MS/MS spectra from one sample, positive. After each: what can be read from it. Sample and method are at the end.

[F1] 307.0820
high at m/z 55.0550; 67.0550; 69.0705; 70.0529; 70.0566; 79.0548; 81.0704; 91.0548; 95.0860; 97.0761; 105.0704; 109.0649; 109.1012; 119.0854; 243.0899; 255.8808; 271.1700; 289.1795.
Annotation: Best ion formula, uncertain: C16H11N4O3+. The call may need more than this one scan. RT = 279 s

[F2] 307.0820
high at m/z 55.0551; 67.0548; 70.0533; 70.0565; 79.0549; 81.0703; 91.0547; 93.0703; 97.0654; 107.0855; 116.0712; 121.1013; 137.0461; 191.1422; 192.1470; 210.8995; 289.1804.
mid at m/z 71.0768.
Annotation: Best ion formula, uncertain: C16H11N4O3+. The call may need more than this one scan. RT = 287 s

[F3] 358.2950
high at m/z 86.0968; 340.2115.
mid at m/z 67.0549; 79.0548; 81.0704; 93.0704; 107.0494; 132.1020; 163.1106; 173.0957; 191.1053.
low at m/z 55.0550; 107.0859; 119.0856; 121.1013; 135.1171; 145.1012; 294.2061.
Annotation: Best ion formula, uncertain: C20H40NO4+. A better scan would help confirm this. Estimated probability 0.85. RT = 280 s.
Peak assignments: 173.0957 C12H13O+ (C8H27NO3 lost); 145.1012 C11H13+; 135.1171 C10H15+; 132.1020 C6H14NO2+; 121.1013 C9H13+; 119.0856 C9H11+; 107.0859 C8H11+; 107.0494 C7H7O+; 93.0704 C7H9+; 86.0968 C5H12N+; 81.0704 C6H9+; 79.0548 C6H7+; 67.0549 C5H7+; 55.0550 C4H7+

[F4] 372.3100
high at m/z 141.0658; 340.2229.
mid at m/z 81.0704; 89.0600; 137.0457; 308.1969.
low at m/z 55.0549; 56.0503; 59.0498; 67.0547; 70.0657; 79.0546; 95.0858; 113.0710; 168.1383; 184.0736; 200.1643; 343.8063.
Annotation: Best ion formula, uncertain: C21H42NO4+. A better scan would help confirm this. RT = 274 s

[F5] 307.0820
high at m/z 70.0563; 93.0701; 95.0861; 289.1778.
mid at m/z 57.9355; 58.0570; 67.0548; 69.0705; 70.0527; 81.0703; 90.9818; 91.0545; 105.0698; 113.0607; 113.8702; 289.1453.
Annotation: Best ion formula, uncertain: C16H11N4O3+. The call may need more than this one scan. RT = 276 s

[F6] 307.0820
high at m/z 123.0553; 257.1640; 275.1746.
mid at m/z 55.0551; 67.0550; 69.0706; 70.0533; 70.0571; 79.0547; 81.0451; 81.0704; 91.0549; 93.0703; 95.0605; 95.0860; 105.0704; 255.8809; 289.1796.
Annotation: Best ion formula, uncertain: C16H11N4O3+. The call may need more than this one scan. RT = 275 s

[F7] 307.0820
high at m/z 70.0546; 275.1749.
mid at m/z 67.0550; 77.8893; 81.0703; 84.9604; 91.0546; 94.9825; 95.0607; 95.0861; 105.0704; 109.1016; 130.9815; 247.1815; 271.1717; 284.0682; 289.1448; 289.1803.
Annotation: Best ion formula, uncertain: C16H11N4O3+. The call may need more than this one scan. RT = 285 s

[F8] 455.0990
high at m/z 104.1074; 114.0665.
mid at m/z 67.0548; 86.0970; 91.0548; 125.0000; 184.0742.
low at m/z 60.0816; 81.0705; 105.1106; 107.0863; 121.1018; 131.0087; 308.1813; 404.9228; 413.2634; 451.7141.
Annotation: By mass alone: 121.1018 C9H13+, 107.0863 C8H11+, 104.1074 C5H14NO+, 91.0548 C7H7+, 86.0970 C5H12N+, 81.0705 C6H9+, 67.0548 C5H7+, 60.0816 C3H10N+. Possible markers: 104.1074 (choline). No confident formula. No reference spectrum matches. RT = 286 s

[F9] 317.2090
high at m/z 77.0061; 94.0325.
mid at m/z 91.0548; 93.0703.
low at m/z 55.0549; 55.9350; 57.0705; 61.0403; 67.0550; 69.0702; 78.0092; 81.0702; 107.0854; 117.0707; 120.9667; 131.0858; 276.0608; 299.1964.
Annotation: Ion formula C20H29O3+; adduct and structure open. A better scan would help confirm this. Some main peaks are unassigned, so the spectrum may be mixed. RT = 282 s

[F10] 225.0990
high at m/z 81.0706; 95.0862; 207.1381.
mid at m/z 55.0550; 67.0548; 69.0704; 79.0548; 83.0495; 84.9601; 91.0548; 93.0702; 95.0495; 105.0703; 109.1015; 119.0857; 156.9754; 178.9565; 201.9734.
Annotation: By mass alone: 119.0857 C9H11+, 109.1015 C8H13+, 105.0703 C8H9+, 95.0862 C7H11+, 93.0702 C7H9+, 91.0548 C7H7+, 81.0706 C6H9+, 79.0548 C6H7+, 69.0704 C5H9+, 67.0548 C5H7+, 55.0550 C4H7+. Possible markers: 91.0548 (benzyl or tropylium). No confident formula. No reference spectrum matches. RT = 283 s

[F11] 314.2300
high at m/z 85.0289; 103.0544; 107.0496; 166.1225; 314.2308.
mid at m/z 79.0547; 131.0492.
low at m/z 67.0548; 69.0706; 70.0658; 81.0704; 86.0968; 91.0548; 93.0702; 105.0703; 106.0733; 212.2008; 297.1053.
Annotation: Best ion formula, uncertain: C17H32NO4+. A better scan would help confirm this. Estimated probability 0.69. RT = 279 s.
Peak assignments: 314.2308 precursor; 212.2008 C13H26NO+ (C4H6O3 lost); 166.1225 C10H16NO+ (C7H16O3 lost); 131.0492 C9H7O+ (C8H25NO3 lost); 107.0496 C7H7O+; 105.0703 C8H9+; 103.0544 C8H7+; 93.0702 C7H9+; 91.0548 C7H7+; 86.0968 C5H12N+; 85.0289 C4H5O2+; 81.0704 C6H9+; 79.0547 C6H7+; 70.0658 C4H8N+; 69.0706 C5H9+; 67.0548 C5H7+

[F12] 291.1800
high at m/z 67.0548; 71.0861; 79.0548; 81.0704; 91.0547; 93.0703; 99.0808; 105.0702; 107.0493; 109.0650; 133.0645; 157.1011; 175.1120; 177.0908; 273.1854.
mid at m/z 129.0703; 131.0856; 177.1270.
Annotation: By mass alone: 129.0703 C10H9+, 105.0702 C8H9+, 93.0703 C7H9+, 91.0547 C7H7+, 81.0704 C6H9+, 79.0548 C6H7+, 71.0861 C5H11+, 67.0548 C5H7+. Possible markers: 91.0547 (benzyl or tropylium). No confident formula. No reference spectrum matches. RT = 286 s

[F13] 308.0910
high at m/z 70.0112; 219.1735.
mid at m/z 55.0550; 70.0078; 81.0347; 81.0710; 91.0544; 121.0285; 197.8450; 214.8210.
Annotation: By mass alone: 91.0544 C7H7+, 81.0710 C6H9+, 81.0347 C5H5O+, 55.0550 C4H7+. Possible markers: 91.0544 (benzyl or tropylium). No confident formula. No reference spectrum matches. RT = 279 s

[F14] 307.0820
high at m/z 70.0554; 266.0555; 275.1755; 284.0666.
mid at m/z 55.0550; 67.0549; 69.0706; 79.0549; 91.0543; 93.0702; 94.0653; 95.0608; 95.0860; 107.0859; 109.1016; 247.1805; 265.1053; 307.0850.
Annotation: Best ion formula, uncertain: C16H11N4O3+. The call may need more than this one scan. RT = 284 s

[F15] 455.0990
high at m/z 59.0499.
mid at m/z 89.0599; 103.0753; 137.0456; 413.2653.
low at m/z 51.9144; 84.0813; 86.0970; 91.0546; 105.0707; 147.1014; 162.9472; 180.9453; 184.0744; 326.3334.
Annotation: By mass alone: 105.0707 C8H9+, 91.0546 C7H7+, 89.0599 C4H9O2+, 86.0970 C5H12N+, 84.0813 C5H10N+, 59.0499 C3H7O+. No confident formula. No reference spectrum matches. RT = 273 s

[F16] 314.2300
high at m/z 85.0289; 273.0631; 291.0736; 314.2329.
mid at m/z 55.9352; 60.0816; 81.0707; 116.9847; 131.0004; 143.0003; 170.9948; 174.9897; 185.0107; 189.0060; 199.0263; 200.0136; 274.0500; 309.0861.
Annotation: Best ion formula, uncertain: C17H32NO4+. Some main peaks are unassigned, so the spectrum may be mixed. RT = 283 s

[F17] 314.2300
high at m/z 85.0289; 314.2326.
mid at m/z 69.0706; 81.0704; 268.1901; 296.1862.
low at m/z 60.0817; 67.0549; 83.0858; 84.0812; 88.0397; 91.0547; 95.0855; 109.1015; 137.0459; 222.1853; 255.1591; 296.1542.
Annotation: Best ion formula, uncertain: C17H32NO4+. Estimated probability 0.76. RT = 273 s.
Peak assignments: 314.2326 precursor; 268.1901 C15H26NO3+ (C2H6O lost); 255.1591 C14H23O4+ (C3H9N lost); 222.1853 C14H24NO+ (C3H8O3 lost); 109.1015 C8H13+; 95.0855 C7H11+; 91.0547 C7H7+; 88.0397 C3H6NO2+; 85.0289 C4H5O2+; 84.0812 C5H10N+; 83.0858 C6H11+; 81.0704 C6H9+; 69.0706 C5H9+; 67.0549 C5H7+; 60.0817 C3H10N+

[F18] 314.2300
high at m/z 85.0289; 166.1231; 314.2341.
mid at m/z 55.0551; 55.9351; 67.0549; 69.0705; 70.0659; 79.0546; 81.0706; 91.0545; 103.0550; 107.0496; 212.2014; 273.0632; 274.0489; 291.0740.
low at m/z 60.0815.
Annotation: Best ion formula, uncertain: C17H32NO4+. A better scan would help confirm this. Estimated probability 0.78. RT = 281 s.
Peak assignments: 314.2341 precursor; 212.2014 C13H26NO+ (C4H6O3 lost); 166.1231 C10H16NO+ (C7H16O3 lost); 107.0496 C7H7O+; 103.0550 C8H7+; 91.0545 C7H7+; 85.0289 C4H5O2+; 81.0706 C6H9+; 79.0546 C6H7+; 70.0659 C4H8N+; 69.0705 C5H9+; 67.0549 C5H7+; 60.0815 C3H10N+; 55.0551 C4H7+

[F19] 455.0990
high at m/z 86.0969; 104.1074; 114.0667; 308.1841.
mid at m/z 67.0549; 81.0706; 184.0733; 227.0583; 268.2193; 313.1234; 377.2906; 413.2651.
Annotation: By mass alone: 104.1074 C5H14NO+, 86.0969 C5H12N+, 81.0706 C6H9+, 67.0549 C5H7+. Possible markers: 104.1074 (choline). No confident formula. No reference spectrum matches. RT = 285 s

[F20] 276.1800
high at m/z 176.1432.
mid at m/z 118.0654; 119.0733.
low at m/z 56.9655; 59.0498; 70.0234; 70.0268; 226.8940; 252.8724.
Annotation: Best ion formula, uncertain: C13H26NO5+. A better scan would help confirm this. Estimated probability 0.83. RT = 278 s.
Peak assignments: 176.1432 C12H18N+ (CH8O5 lost); 118.0654 C8H8N+ (C5H18O5 lost); 59.0498 C3H7O+

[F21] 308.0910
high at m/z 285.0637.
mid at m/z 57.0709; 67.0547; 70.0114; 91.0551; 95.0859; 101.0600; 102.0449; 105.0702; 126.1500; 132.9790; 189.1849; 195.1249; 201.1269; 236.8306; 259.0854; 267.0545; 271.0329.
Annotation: By mass alone: 105.0702 C8H9+, 95.0859 C7H11+, 91.0551 C7H7+, 67.0547 C5H7+, 57.0709 C4H9+. No confident formula. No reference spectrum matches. RT = 283 s

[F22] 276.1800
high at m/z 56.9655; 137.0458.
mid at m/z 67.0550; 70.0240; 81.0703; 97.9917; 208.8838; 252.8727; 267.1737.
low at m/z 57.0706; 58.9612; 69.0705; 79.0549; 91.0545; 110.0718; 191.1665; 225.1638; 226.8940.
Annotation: Best ion formula, uncertain: C13H26NO5+. The call may need more than this one scan. RT = 273 s

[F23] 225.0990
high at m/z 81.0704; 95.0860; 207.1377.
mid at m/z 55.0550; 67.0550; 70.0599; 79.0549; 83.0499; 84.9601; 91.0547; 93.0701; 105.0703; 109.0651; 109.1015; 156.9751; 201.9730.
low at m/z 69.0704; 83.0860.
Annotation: By mass alone: 109.1015 C8H13+, 105.0703 C8H9+, 95.0860 C7H11+, 93.0701 C7H9+, 91.0547 C7H7+, 83.0860 C6H11+, 81.0704 C6H9+, 79.0549 C6H7+, 69.0704 C5H9+, 67.0550 C5H7+, 55.0550 C4H7+. Possible markers: 91.0547 (benzyl or tropylium). No confident formula. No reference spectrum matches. RT = 284 s

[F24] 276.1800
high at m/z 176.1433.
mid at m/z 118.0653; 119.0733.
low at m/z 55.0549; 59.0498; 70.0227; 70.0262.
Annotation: Best ion formula, uncertain: C13H26NO5+. A better scan would help confirm this. Estimated probability 0.83. RT = 277 s.
Peak assignments: 176.1433 C12H18N+ (CH8O5 lost); 118.0653 C8H8N+ (C5H18O5 lost); 59.0498 C3H7O+; 55.0549 C4H7+

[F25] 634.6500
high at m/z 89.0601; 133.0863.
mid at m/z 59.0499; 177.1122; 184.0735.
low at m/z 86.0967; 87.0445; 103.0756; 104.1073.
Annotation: By mass alone: 104.1073 C5H14NO+, 89.0601 C4H9O2+, 87.0445 C4H7O2+, 86.0967 C5H12N+, 59.0499 C3H7O+. Possible markers: 89.0601 (polyethylene glycol unit). No confident formula. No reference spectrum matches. RT = 273 s

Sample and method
Sample origin: Papio
Instrument: Q Exactive
Preparation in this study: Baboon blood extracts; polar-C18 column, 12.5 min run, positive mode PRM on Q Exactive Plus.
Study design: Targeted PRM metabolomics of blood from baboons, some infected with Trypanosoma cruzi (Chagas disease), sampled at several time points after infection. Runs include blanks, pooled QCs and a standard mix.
Material: blood
Method: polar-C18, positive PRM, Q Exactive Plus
Study: Massive UTEP BB Pos PRM 04192019
